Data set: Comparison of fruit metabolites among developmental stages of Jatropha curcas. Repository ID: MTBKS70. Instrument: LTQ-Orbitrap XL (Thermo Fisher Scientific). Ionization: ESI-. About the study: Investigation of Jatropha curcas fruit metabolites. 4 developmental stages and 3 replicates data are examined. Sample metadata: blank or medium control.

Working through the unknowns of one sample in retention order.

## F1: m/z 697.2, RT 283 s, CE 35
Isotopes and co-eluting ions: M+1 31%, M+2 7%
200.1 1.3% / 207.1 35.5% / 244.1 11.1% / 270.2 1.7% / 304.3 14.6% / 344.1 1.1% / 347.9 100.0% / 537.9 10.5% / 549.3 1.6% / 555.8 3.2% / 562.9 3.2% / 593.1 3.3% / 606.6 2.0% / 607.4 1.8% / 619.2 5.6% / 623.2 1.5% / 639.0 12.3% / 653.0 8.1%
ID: Tentative composition C32H37N6O8S2-. Another ion of the same compound would help confirm this.

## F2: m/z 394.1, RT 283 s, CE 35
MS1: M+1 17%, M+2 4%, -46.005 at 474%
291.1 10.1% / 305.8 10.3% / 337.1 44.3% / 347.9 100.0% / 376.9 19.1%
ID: Tentative composition C17H20N3O6S-. Another ion of the same compound would help confirm this.

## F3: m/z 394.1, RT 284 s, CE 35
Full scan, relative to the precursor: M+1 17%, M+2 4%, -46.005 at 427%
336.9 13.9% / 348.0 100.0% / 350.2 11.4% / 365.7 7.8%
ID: Tentative composition C17H20N3O6S-. Another ion of the same compound would help confirm this.

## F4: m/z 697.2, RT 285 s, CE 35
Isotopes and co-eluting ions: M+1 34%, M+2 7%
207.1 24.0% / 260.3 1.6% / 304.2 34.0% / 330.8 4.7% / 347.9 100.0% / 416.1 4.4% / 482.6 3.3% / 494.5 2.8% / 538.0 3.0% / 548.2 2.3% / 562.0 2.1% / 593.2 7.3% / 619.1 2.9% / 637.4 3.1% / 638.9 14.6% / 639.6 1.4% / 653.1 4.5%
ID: Tentative composition C32H37N6O8S2-. Another ion of the same compound would help confirm this.

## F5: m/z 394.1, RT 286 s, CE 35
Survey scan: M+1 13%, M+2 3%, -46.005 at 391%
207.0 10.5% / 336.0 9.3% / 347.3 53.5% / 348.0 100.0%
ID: Tentative composition C17H20N3O6S-. Another ion of the same compound would help confirm this.

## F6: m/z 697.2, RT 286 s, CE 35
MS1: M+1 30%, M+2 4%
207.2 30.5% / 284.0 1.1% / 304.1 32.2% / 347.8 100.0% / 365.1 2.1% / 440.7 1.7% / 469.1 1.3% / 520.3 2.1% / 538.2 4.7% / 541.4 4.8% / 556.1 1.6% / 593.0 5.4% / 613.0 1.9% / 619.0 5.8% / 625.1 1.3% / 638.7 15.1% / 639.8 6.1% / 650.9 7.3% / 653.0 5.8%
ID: Tentative composition C32H37N6O8S2-. Another ion of the same compound would help confirm this.

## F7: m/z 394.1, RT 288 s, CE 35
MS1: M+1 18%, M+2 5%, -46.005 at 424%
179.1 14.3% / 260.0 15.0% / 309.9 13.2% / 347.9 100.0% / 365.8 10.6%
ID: Tentative composition C17H20N3O6S-. Another ion of the same compound would help confirm this.

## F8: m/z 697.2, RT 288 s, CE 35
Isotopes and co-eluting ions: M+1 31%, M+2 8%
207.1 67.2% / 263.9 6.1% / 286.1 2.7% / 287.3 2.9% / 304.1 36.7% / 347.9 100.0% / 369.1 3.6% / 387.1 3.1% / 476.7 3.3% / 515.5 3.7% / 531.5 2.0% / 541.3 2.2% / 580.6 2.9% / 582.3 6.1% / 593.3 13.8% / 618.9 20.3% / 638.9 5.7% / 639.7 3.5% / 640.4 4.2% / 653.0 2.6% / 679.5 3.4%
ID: Tentative composition C32H37N6O8S2-. Another ion of the same compound would help confirm this.

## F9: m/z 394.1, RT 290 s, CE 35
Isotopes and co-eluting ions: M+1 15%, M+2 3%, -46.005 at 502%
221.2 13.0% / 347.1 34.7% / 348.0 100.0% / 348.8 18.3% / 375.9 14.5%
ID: Tentative composition C17H20N3O6S-. Another ion of the same compound would help confirm this.

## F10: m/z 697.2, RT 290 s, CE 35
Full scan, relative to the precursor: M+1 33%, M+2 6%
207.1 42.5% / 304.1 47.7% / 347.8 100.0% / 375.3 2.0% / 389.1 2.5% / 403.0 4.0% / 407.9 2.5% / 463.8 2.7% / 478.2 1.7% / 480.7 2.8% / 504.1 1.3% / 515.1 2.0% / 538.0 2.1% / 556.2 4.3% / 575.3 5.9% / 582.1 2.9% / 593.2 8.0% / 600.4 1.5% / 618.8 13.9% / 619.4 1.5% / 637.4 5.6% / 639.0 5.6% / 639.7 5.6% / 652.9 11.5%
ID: Tentative composition C32H37N6O8S2-. Another ion of the same compound would help confirm this.

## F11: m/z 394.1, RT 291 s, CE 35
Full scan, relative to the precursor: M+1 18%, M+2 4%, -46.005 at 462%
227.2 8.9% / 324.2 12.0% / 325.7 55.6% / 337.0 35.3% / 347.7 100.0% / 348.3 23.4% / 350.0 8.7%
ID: Tentative composition C17H20N3O6S-. Another ion of the same compound would help confirm this.

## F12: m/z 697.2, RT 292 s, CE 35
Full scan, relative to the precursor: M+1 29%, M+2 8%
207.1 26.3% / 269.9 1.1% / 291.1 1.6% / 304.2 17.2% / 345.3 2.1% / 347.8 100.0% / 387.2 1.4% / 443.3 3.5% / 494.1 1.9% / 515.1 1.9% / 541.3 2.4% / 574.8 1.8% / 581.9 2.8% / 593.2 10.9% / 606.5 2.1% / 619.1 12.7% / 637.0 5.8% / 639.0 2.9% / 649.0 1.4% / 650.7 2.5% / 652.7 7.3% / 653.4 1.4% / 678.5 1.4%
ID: Tentative composition C32H37N6O8S2-. Another ion of the same compound would help confirm this.

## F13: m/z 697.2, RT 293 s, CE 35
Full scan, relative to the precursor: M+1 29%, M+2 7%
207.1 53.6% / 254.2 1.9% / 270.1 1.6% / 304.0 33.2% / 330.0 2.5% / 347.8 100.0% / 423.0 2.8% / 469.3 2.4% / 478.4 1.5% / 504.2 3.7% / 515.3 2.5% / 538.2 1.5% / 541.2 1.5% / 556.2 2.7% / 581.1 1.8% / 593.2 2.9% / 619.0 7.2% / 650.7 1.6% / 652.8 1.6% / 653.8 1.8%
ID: Tentative composition C32H37N6O8S2-. Another ion of the same compound would help confirm this.

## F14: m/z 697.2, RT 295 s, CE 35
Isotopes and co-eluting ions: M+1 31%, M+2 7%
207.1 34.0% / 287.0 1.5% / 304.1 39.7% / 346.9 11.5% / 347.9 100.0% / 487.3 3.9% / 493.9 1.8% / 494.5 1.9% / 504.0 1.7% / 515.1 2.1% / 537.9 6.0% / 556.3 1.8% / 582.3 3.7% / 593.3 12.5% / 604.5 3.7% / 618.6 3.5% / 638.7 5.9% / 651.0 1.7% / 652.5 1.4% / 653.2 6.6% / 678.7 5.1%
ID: Tentative composition C32H37N6O8S2-. Another ion of the same compound would help confirm this.

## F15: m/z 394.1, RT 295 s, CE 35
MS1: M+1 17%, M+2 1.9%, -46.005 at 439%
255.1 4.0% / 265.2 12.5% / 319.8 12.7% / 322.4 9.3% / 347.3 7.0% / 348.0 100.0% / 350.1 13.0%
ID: Tentative composition C17H20N3O6S-. Another ion of the same compound would help confirm this.

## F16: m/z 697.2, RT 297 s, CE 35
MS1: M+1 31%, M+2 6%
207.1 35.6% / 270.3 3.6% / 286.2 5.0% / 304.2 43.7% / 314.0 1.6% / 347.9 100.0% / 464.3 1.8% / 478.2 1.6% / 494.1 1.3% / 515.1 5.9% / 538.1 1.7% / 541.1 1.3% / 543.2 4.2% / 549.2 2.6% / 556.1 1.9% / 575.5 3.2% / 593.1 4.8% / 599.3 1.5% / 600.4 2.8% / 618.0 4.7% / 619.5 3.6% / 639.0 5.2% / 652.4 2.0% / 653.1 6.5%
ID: Tentative composition C32H37N6O8S2-. Another ion of the same compound would help confirm this.
